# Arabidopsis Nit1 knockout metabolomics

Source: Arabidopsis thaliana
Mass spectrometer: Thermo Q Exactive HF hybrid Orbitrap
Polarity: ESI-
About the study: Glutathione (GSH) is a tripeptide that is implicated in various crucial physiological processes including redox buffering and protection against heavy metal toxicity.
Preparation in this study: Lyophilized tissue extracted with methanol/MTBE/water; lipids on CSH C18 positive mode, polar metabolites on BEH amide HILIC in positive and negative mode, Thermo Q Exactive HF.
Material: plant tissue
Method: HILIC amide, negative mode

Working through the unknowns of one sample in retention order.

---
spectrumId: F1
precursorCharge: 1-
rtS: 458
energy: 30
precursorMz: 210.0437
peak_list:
  106.9797: 1.00  # C2H3O3S-
  79.9561: 0.20
  210.0438: 0.16  # precursor
  80.9639: 0.02
  164.0019: 0.01
Ion C6H12NO5S-, likely [M-H]- of C6H13NO5S; structure open. Likely class: Organic sulfonic acids and derivatives. (p = 0.75).
Candidates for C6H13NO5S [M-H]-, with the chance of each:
- O=S(=O)(O)CC[N+]1([O-])CCOCC1 (in silico): 0.12
- CCON(CCS(=O)(=O)O)C(C)=O (in silico): 0.03
- something else: 0.85

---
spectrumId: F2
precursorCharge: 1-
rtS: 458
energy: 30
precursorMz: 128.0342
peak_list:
  128.0342: 1.00  # precursor
  82.0284: 0.02  # C4H4NO- (loss of CH2O2)
  125.8410: 0.01
  84.0442: 0.01  # C4H6NO- (loss of CO2)
Ion formula probably C5H6NO3-. A better scan would help confirm this. (p = 0.86)

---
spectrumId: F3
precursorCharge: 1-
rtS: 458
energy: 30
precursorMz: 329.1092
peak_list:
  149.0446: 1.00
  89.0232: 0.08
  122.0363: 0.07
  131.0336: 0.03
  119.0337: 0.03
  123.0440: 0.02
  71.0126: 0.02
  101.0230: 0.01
Neutral losses: C6H12O6 to 149.0446. Fragments with one fitting formula: 89.0232 C3H5O3-. Candidate ion formulas, none certain: C12H17N4O7-, score 0.10. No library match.

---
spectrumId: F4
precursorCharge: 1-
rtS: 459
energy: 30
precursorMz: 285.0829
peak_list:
  105.0182: 1.00  # C3H5O4-
  75.0076: 0.01
Tentatively O=C(OC(O)C(O)C(O)C(O)C(O)CO)C(O)CO or a related isomer (C9H18O10, [M-H]-). (p = 0.51).
Candidates, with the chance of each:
- O=C(OC(O)C(O)C(O)C(O)C(O)CO)C(O)CO as [M-H]-: 0.39
- O=C(OCC(O)C(O)C(O)CO)C(O)CO as [M+HCOO]- (in silico): 0.06
- 3-(1,2,3,4,5,6-hexahydroxyhexoxy)-2-hydroxypropanoic acid, O=C(O)C(O)COC(O)C(O)C(O)C(O)C(O)CO as [M-H]-: 0.05
- something else: 0.50

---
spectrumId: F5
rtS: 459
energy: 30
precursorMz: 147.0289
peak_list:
  129.0183: 1.00  # C5H5O4- (loss of H2O)
  85.0283: 0.49  # C4H5O2- (loss of CH2O3)
  103.0389: 0.29  # C4H7O3- (loss of CO2)
  147.0292: 0.27  # precursor
  101.0232: 0.24  # C4H5O3- (loss of CH2O2)
  57.0334: 0.19  # C3H5O- (loss of C2H2O4)
  87.0076: 0.14  # C3H3O3- (loss of C2H4O2)
  59.0126: 0.13  # C2H3O2- (loss of C3H4O3)
  75.0078: 0.03
  74.9990: 0.03
  119.9543: 0.03
Ion formula probably C5H7O5-. A better scan would help confirm this. (p = 0.89)

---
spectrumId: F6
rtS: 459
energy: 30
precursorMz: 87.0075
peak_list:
  87.0075: 1.00  # precursor
  72.9917: 0.09  # C2HO3- (loss of CH2)
  59.0125: 0.06  # C2H3O2- (loss of CO)
  59.9232: 0.01
Ion formula probably C3H3O3-. (p = 0.72)

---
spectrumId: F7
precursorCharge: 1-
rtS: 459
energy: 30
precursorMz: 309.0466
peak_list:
  133.0132: 1.00  # C4H5O5-
  146.0813: 0.40
  175.0239: 0.25  # C6H7O6-
  115.0025: 0.25  # C4H3O4-
  217.1190: 0.22
  128.0343: 0.12
  71.0126: 0.10  # C3H3O2-
  129.0380: 0.09
  59.0123: 0.03
  103.0211: 0.03
  245.1511: 0.03
  101.0229: 0.02
  64.9687: 0.02
  113.0229: 0.02
  161.0444: 0.01
  71.0489: 0.01
  87.0072: 0.01
Ion formula probably C10H13O11-. (p = 0.66)

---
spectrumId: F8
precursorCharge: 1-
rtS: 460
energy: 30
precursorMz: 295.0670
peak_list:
  115.0025: 1.00  # C4H3O4-
  71.0125: 0.33  # C3H3O2-
Ion C10H15O10-, likely [M-H]- of C10H16O10; structure open. (p = 0.98).
Candidates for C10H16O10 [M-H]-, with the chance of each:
- O=C(O)C=CC(=O)OC(O)C(O)C(O)C(O)C(O)CO: 0.14
- Malic acid-1-O-glucopyranoside, O=C(O)CC(OC1OC(CO)C(O)C(O)C1O)C(=O)O: 0.07
- O=CC(OC(=O)C(O)CC(=O)O)C(O)C(O)C(O)CO: 0.03
- something else: 0.76

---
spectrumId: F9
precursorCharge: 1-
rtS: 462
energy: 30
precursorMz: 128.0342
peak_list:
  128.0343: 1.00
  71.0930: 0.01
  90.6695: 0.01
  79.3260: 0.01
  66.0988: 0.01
Ion formula probably C5H6NO3-. A better scan would help confirm this.

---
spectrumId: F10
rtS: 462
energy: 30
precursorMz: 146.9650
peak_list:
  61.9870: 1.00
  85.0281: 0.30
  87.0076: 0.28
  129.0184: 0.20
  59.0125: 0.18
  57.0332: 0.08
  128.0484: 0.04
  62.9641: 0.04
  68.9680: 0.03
Likely inorganic or metal-containing ion. A better scan would help confirm this. (p = 0.68) The spectrum may be mixed.

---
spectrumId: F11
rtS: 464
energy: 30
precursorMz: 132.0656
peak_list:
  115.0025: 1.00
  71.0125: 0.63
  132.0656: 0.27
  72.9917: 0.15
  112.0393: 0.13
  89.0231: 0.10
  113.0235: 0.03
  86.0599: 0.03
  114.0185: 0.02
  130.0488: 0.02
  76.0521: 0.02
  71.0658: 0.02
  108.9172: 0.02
Ion formula probably C5H10NO3-.

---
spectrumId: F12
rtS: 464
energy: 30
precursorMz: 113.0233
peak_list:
  85.0282: 1.00  # C4H5O2- (loss of CO)
  113.0229: 0.16  # precursor
  57.0332: 0.15  # C3H5O- (loss of C2O2)
  56.3632: 0.08
Ion C5H5O3-, likely [M-H]- of C5H6O3; structure open. (p = 0.98) The spectrum may be mixed.
Candidates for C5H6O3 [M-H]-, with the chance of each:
- CC1=C(O)C(=O)CO1: 0.31
- 3-hydroxy-2-oxopent-3-enal, CC=C(O)C(=O)C=O: 0.05
- 5-hydroxy-2-oxopent-3-enal, O=CC(=O)C=CCO: 0.04
- CC1=COC(O)C1=O (in silico): 0.03
- something else: 0.57

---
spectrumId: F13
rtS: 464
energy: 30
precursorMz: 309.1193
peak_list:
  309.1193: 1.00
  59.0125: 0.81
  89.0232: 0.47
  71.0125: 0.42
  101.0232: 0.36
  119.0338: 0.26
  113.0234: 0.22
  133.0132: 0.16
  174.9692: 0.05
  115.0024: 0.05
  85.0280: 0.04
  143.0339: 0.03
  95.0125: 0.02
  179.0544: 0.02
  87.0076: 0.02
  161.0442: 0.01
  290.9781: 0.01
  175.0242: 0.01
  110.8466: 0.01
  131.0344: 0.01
Candidate ion formulas, none certain: C12H21O9-, score 0.87; C13H17N4O5-, score 0.09. The first would be C12H22O9 as [M-H]-. Under C12H21O9-: fragments: 143.0339 C6H7O4-, 133.0132 C4H5O5-, 119.0338 C4H7O4-, 115.0024 C4H3O4-, 113.0234 C5H5O3-, 101.0232 C4H5O3-, 89.0232 C3H5O3-, 85.0280 C4H5O2-, 71.0125 C3H3O2-, 59.0125 C2H3O2-. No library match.

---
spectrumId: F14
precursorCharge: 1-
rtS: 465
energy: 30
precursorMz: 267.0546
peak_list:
  120.9954: 1.00  # C3H5O3S-
  267.0560: 0.03
  127.0390: 0.01
Ion formula probably C9H15O7S-. Likely class: Carboxylic acids and derivatives. (p = 0.81)

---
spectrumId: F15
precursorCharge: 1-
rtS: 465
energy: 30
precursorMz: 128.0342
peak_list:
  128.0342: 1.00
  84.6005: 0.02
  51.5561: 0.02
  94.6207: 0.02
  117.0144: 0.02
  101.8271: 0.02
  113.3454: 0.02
The ion is C5H6NO3-. A better scan would help confirm this.

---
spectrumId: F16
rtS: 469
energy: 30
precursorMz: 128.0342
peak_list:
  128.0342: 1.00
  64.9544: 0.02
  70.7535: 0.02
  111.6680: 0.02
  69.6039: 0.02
The ion is C5H6NO3-. A better scan would help confirm this.
